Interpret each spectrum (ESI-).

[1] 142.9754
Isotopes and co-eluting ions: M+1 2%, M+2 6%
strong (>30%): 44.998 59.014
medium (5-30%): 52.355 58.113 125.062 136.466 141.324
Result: Probably not a sample metabolite as such: salt cluster ion, C3H4O4K-. tR 8.4 min. CE 77.

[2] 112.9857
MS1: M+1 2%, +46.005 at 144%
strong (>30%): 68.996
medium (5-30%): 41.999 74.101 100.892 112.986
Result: Tentatively Trifluoroacetic acid, O=C(O)C(F)(F)F (C2HF3O2, [M-H]-). Likely class: Carboxylic acids and derivatives. tR 8.4 min. CE 77.
Possible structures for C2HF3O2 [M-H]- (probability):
- Trifluoroacetic acid, O=C(O)C(F)(F)F 54%
- 2,2-difluoro-2-hydroxyacetyl fluoride, O=C(F)C(O)(F)F 10%
- difluoromethyl carbonofluoridate, O=C(F)OC(F)F 5%
- something else 31%
Peak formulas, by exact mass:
- m/z 68.996 CF3- loss of CO2
- m/z 112.986 precursor

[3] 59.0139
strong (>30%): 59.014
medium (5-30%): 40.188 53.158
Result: The ion is C2H3O2-. This scan alone may not settle the call. tR 8.4 min. CE 77.

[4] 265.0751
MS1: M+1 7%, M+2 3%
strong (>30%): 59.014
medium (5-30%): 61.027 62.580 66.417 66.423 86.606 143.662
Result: Best ion formula, uncertain: C10H17O6S-. This scan alone may not settle the call. Much of the strong signal is not assigned to this ion. tR 8.4 min. CE 77.

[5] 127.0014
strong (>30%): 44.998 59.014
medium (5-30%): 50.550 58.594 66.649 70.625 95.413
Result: Probably not a sample metabolite as such: salt cluster ion, C3H4O4Na-. tR 8.4 min. CE 77.

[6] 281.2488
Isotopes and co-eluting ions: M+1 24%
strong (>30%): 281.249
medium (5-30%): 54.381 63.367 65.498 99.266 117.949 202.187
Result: The ion is C18H33O2-. This scan alone may not settle the call. tR 8.4 min. CE 77.

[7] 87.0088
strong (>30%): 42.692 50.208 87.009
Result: The ion is C3H3O3-. This scan alone may not settle the call. Much of the strong signal is not assigned to this ion. tR 8.4 min. CE 77.

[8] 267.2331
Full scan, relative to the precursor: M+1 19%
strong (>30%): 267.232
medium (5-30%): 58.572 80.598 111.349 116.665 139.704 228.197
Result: Best ion formula, uncertain: C17H31O2-. This scan alone may not settle the call. Much of the strong signal is not assigned to this ion. tR 8.4 min. CE 77.

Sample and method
Species: Escherichia coli
Mass spectrometer: Thermo Orbitrap Exploris 240
This injection: strain: clinical isolate; time: 2 h; dose: 4x MIC; material: bacterial cell pellet
Dataset: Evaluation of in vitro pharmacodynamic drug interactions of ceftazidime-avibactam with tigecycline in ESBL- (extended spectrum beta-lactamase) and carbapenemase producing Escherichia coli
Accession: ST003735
